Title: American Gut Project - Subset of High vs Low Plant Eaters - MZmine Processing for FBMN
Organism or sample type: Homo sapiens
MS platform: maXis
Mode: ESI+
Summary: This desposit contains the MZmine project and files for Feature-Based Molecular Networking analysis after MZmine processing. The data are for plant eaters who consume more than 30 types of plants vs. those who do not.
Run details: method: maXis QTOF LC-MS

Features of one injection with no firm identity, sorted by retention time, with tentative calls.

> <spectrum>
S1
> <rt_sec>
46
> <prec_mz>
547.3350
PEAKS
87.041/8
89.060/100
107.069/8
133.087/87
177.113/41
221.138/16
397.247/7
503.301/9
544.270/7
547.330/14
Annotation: Likely dodecaethylene glycol, OCCOCCOCCOCCOCCOCCOCCOCCOCCOCCOCCOCCO (C24H50O13, [M+H]+). This scan alone may not settle the call. (p = 0.77).
Chance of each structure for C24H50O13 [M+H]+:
  dodecaethylene glycol, OCCOCCOCCOCCOCCOCCOCCOCCOCCOCCOCCOCCO, p=0.77
  something else, p=0.23
Peak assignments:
  547.330 = precursor
  221.138 = C10H21O5+ (*CCOCCOCCOCCOCCO)
  133.087 = C6H13O3+ (*CCOCCOCCO)
  107.069 = C4H11O3+ (*OCCOCCO)
  89.060 = C4H9O2+ (*CCOCCO)

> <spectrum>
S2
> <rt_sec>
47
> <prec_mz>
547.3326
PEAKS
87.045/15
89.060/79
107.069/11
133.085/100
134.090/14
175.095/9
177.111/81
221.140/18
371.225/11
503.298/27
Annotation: Likely dodecaethylene glycol, OCCOCCOCCOCCOCCOCCOCCOCCOCCOCCOCCOCCO (C24H50O13, [M+H]+). This scan alone may not settle the call. (p = 0.78).
Chance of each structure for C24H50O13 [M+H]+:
  dodecaethylene glycol, OCCOCCOCCOCCOCCOCCOCCOCCOCCOCCOCCOCCO, p=0.78
  something else, p=0.22
Peak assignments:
  371.225 = C16H35O9+ (*OCCOCCOCCOCCOCCOCCOCCOCCO)
  177.111 = C8H17O4+ (*CCOCCOCCOCCO)
  133.085 = C6H13O3+ (*CCOCCOCCO)
  89.060 = C4H9O2+ (*CCOCCO)
  87.045 = C4H7O2+

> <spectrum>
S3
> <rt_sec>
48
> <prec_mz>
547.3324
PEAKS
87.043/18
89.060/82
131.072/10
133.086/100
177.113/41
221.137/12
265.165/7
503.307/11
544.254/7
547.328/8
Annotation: Likely dodecaethylene glycol, OCCOCCOCCOCCOCCOCCOCCOCCOCCOCCOCCOCCO (C24H50O13, [M+H]+). This scan alone may not settle the call. (p = 0.77).
Chance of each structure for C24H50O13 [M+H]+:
  dodecaethylene glycol, OCCOCCOCCOCCOCCOCCOCCOCCOCCOCCOCCOCCO, p=0.77
  OCCOCCOCCOCCOCCOCCCCOCCOCCOCCOCCOCCOO, p=0.03
  something else, p=0.20
Peak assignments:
  547.328 = precursor
  503.307 = C22H47O12+
  265.165 = C12H25O6+ (*CCOCCOCCOCCOCCOCCO)
  221.137 = C10H21O5+ (*CCOCCOCCOCCOCCO)
  133.086 = C6H13O3+ (*CCOCCOCCO)
  89.060 = C4H9O2+ (*CCOCCO)
  87.043 = C4H7O2+

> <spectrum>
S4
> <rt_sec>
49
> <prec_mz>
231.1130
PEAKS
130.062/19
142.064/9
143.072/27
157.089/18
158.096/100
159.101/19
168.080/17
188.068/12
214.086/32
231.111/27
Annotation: Likely Tetrahydroharman-3-carboxylic acid, CC1NC(C(=O)O)Cc2c1[nH]c1ccccc21 (C13H14N2O2, [M+H]+). This scan alone may not settle the call. (p = 0.80).
Chance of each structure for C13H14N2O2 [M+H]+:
  Tetrahydroharman-3-carboxylic acid, CC1NC(C(=O)O)Cc2c1[nH]c1ccccc21, p=0.80
  something else, p=0.20
Peak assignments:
  231.111 = precursor
  214.086 = C13H12NO2+
  168.080 = C12H10N+
  158.096 = C11H12N+
  157.089 = C11H11N+•
  142.064 = C10H8N+

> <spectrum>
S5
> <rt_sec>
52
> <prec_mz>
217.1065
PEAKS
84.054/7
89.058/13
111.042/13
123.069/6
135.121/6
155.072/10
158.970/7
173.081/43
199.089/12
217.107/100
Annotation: Tentative composition C9H14N4NaO+. This scan alone may not settle the call.

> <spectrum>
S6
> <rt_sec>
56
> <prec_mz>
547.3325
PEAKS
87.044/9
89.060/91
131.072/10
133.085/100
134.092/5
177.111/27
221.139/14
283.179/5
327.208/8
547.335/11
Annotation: Tentatively dodecaethylene glycol, OCCOCCOCCOCCOCCOCCOCCOCCOCCOCCOCCOCCO (C24H50O13, [M+H]+). (p = 0.68).
Chance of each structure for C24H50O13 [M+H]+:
  dodecaethylene glycol, OCCOCCOCCOCCOCCOCCOCCOCCOCCOCCOCCOCCO, p=0.68
  something else, p=0.32
Peak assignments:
  547.335 = precursor
  221.139 = C10H21O5+
  177.111 = C8H17O4+
  133.085 = C6H13O3+
  89.060 = C4H9O2+
  87.044 = C4H7O2+

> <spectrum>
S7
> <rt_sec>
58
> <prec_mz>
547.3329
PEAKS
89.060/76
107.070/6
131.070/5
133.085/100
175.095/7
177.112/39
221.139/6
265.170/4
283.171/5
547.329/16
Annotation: Tentatively dodecaethylene glycol, OCCOCCOCCOCCOCCOCCOCCOCCOCCOCCOCCOCCO (C24H50O13, [M+H]+). (p = 0.69).
Chance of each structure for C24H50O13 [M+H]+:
  dodecaethylene glycol, OCCOCCOCCOCCOCCOCCOCCOCCOCCOCCOCCOCCO, p=0.69
  something else, p=0.31
Peak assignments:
  547.329 = precursor
  177.112 = C8H17O4+
  133.085 = C6H13O3+
  131.070 = C6H11O3+
  107.070 = C4H11O3+
  89.060 = C4H9O2+

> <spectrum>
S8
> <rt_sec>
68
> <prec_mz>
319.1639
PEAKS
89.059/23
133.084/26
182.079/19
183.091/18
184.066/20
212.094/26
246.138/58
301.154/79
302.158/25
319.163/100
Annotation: Precursor loses H2O to 301.154. Fragments with one fitting formula: 89.059 C4H9O2+. Often a marker: 89.059 (polyethylene glycol unit); isomers are possible.

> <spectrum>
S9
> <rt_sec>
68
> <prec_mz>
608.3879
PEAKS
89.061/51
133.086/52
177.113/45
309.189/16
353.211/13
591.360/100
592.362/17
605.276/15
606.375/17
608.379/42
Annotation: Tentative composition C26H58NO14+. (p = 0.74).
Peak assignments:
  591.360 = C26H55O14+
  309.189 = C14H29O7+
  177.113 = C11H15NO+•
  133.086 = C6H13O3+

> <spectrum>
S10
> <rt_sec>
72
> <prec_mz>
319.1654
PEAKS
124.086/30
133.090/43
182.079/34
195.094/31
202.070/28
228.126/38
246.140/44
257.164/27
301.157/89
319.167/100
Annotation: Fragments with one fitting formula: 124.086 C6H10N3+.

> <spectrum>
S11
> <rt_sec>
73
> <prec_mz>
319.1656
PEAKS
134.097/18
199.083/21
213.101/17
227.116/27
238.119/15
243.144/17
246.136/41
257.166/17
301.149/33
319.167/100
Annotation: Fragments with one fitting formula: 134.097 C9H12N+.

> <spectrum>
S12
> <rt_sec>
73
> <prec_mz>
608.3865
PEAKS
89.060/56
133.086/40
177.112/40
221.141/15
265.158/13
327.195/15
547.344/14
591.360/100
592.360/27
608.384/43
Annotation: Likely HO-PEG13-OH, OCCOCCOCCOCCOCCOCCOCCOCCOCCOCCOCCOCCOCCO (C26H54O14, [M+NH4]+). Class: Organooxygen compounds. (p = 0.81).
Chance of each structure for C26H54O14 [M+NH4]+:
  HO-PEG13-OH, OCCOCCOCCOCCOCCOCCOCCOCCOCCOCCOCCOCCOCCO, p=0.81
  something else, p=0.19
Peak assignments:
  608.384 = precursor
  591.360 = C26H55O14+
  327.195 = C21H27O3+
  265.158 = C19H21O+
  221.141 = C13H19NO2+•
  177.112 = C8H17O4+ (*CCOCCOCCOCCO)
  133.086 = C6H13O3+ (*CCOCCOCCO)
  89.060 = C4H9O2+ (*CCOCCO)

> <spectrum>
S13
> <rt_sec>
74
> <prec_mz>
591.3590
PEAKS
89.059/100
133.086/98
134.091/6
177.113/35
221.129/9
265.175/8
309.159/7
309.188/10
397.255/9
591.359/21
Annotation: Likely HO-PEG13-OH, OCCOCCOCCOCCOCCOCCOCCOCCOCCOCCOCCOCCOCCO (C26H54O14, [M+H]+). This scan alone may not settle the call. (p = 0.79).
Chance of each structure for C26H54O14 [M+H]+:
  HO-PEG13-OH, OCCOCCOCCOCCOCCOCCOCCOCCOCCOCCOCCOCCOCCO, p=0.79
  something else, p=0.21
Peak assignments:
  591.359 = precursor
  133.086 = C6H13O3+ (*CCOCCOCCO)
  89.059 = C4H9O2+ (*CCOCCO)

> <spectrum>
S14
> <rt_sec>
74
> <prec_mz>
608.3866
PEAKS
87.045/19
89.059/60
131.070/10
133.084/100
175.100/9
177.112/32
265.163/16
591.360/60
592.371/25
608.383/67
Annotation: Ion formula C26H58NO14+; adduct and structure open. This scan alone may not settle the call. (p = 0.92).
Peak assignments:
  608.383 = precursor
  591.360 = C26H55O14+
  265.163 = C12H25O6+
  177.112 = C8H17O4+
  131.070 = C6H11O3+
  89.059 = C4H9O2+

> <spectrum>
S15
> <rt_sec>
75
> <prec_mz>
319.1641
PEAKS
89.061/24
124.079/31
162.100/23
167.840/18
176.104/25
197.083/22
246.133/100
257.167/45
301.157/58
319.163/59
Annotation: No confident match or formula.

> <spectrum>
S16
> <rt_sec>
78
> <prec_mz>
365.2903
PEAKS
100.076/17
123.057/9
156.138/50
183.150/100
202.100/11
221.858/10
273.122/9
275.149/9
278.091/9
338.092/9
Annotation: Ion formula C20H37N4O2+; adduct and structure open. This scan alone may not settle the call.

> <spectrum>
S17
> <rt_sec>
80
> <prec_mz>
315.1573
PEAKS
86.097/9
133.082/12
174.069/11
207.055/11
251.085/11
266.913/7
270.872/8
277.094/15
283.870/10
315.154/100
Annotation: Fragments with one fitting formula: 86.097 C5H12N+. Often a marker: 86.097 (leucine or isoleucine immonium); isomers are possible.

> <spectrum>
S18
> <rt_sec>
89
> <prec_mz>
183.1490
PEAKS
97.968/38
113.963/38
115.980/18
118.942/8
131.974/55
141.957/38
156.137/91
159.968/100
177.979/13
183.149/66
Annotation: C10H19N2O+; most likely C10H18N2O as [M+H]+. No structure assigned. Much of the strong signal is not assigned to this ion.

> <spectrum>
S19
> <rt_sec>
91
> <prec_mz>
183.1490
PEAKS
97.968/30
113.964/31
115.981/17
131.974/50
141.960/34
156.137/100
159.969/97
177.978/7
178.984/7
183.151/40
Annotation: C10H19N2O+; most likely C10H18N2O as [M+H]+. No structure assigned. Much of the strong signal is not assigned to this ion.

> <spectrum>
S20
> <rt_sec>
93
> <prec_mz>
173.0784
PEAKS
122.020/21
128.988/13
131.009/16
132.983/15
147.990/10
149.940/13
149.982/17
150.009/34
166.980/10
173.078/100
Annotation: Tentative composition C6H14NaO4+. The call may need more than this one scan. Much of the strong signal is not assigned to this ion.

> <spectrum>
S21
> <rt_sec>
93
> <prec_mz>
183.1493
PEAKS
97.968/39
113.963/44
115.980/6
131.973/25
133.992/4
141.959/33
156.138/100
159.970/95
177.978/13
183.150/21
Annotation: C10H19N2O+; most likely C10H18N2O as [M+H]+. No structure assigned. Much of the strong signal is not assigned to this ion.

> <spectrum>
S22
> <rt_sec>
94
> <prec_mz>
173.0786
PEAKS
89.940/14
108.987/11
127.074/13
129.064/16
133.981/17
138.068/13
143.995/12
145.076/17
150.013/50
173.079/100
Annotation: Precursor loses CH2O2 to 127.074.

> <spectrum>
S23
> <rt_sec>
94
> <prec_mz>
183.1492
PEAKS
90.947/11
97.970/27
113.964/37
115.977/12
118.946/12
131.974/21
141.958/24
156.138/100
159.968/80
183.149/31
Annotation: C10H19N2O+; most likely C10H18N2O as [M+H]+. No structure assigned. Much of the strong signal is not assigned to this ion.

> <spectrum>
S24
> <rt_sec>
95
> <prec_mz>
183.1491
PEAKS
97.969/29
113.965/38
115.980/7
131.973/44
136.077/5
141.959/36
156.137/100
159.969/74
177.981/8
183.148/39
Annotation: C10H19N2O+; most likely C10H18N2O as [M+H]+. No structure assigned. Much of the strong signal is not assigned to this ion.

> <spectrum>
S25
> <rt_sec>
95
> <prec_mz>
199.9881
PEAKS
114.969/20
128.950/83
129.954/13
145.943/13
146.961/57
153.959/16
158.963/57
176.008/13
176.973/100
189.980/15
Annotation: Reads as inorganic or metal-containing ion. (p = 0.80)

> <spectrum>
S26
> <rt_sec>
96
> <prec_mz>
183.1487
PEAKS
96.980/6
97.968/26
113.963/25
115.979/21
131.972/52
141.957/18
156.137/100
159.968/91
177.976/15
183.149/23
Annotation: C10H19N2O+; most likely C10H18N2O as [M+H]+. No structure assigned. Much of the strong signal is not assigned to this ion.

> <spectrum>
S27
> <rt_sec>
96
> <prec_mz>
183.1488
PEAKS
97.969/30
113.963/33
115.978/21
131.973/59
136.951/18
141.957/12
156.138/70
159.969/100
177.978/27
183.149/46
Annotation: C10H19N2O+; most likely C10H18N2O as [M+H]+. No structure assigned. Much of the strong signal is not assigned to this ion.

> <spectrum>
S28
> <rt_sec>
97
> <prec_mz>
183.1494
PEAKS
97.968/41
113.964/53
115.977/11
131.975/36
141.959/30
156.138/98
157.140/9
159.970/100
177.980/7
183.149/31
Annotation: C10H19N2O+; most likely C10H18N2O as [M+H]+. No structure assigned. Much of the strong signal is not assigned to this ion.

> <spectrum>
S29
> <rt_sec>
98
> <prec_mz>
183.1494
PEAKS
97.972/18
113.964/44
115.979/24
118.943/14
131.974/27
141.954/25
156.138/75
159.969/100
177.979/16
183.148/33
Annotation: C10H19N2O+; most likely C10H18N2O as [M+H]+. No structure assigned. Much of the strong signal is not assigned to this ion.

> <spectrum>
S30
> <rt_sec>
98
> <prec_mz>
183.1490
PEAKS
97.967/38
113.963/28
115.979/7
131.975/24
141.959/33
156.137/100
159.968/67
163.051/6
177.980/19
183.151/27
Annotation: C10H19N2O+; most likely C10H18N2O as [M+H]+. No structure assigned. Much of the strong signal is not assigned to this ion.
